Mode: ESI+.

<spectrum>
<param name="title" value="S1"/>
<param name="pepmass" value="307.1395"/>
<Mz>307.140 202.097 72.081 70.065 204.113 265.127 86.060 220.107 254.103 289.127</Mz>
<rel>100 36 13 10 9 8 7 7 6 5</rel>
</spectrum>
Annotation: By mass alone: 86.060 C4H8NO+, 72.081 C4H10N+, 70.065 C4H8N+. Possible markers: 70.065 (proline immonium). Formula: undetermined. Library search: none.

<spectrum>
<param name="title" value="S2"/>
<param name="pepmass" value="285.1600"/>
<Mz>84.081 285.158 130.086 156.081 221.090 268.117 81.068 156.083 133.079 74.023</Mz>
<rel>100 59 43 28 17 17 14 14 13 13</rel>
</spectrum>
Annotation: Tentative formulas, best first: C17H21N2O2+ (score 0.68, explains 47%). Top candidate: [M+H]+ of C17H20N2O2. Under C17H21N2O2+: assigned ions: 156.081 C11H10N+, 130.086 C6H12NO2+, 84.081 C5H10N+, 74.023 C2H4NO2+. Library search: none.

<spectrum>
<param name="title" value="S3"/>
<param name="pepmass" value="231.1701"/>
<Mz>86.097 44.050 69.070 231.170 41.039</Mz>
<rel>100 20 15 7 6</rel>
<annotation>"C5H12N+" "C2H6N+" "C5H9+" "C11H23N2O3+ precursor" "C3H5+"</annotation>
</spectrum>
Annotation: [M+H]+ of C11H22N2O3; a weak lead is H-Ile-Val-OH, CCC(C)C(N)C(=O)NC(C(=O)O)C(C)C or something close to it. Confidence 0.51.
Possible structures for C11H22N2O3 [M+H]+ (probability): 0.51 H-Ile-Val-OH, CCC(C)C(N)C(=O)NC(C(=O)O)C(C)C; 0.06 Leucylvaline, CC(C)CC(N)C(=O)NC(C(=O)O)C(C)C; 0.43 something else

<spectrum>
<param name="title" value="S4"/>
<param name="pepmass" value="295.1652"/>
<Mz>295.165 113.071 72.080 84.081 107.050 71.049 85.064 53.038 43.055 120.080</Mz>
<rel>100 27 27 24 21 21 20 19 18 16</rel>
<annotation>"C15H23N2O4+ precursor" "C5H9N2O+" "C4H10N+" "C5H10N+" "C7H7O+" "C4H7O+" "C5H9O+" "C4H5+" "C3H7+" "C8H10N+"</annotation>
</spectrum>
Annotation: Tentative composition C15H23N2O4+. Confidence 0.55.

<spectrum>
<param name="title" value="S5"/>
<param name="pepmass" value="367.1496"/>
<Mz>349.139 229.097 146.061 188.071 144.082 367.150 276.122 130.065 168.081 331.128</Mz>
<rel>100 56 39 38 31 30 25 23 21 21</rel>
<annotation>"C17H21N2O6+" "C13H13N2O2+" "C9H8NO+" "C11H10NO2+" "C10H10N+" "C17H23N2O7+ precursor" "C15H18NO4+" "C9H8N+" "C12H10N+" ""</annotation>
</spectrum>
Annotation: Likely 1-beta-D-Glucopyranosyl-L-tryptophan, NC(Cc1cn(C2OC(CO)C(O)C(O)C2O)c2ccccc12)C(=O)O or a close isomer (C17H22N2O7, [M+H]+). Confidence 0.73.
Possible structures for C17H22N2O7 [M+H]+ (probability): 0.10 1-beta-D-Glucopyranosyl-L-tryptophan, NC(Cc1cn(C2OC(CO)C(O)C(O)C2O)c2ccccc12)C(=O)O; 0.10 Tryptophan 2-C-mannoside, NC(Cc1c(C2OC(CO)C(O)C(O)C2O)[nH]c2ccccc12)C(=O)O; 0.80 something else

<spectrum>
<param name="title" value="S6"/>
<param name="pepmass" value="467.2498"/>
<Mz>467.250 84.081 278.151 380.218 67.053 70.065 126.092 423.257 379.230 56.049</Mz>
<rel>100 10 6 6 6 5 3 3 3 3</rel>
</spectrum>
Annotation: By mass alone: 84.081 C5H10N+, 70.065 C4H8N+, 56.049 C3H6N+. Possible markers: 84.081 (lysine or pipecolate immonium), 70.065 (proline immonium). Formula: undetermined. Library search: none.

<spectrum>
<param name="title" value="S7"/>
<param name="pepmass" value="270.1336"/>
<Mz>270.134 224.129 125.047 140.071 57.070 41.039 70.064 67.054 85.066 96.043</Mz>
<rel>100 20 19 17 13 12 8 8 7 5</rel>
<annotation>"C13H20NO5+ precursor" "" "C6H7NO2+•" "C7H10NO2+" "C4H9+" "C3H5+" "C4H8N+" "C5H7+" "C5H9O+" "C5H6NO+"</annotation>
</spectrum>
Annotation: Likely formula C13H19NO5 ([M+H]+, ion C13H20NO5+). Confidence 0.80.

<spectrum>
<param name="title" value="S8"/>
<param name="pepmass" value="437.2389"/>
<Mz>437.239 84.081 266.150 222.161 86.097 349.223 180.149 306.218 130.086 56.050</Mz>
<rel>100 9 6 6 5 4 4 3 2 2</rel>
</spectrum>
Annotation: By mass alone: 84.081 C5H10N+. Possible markers: 84.081 (lysine or pipecolate immonium). Formula: undetermined. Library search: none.
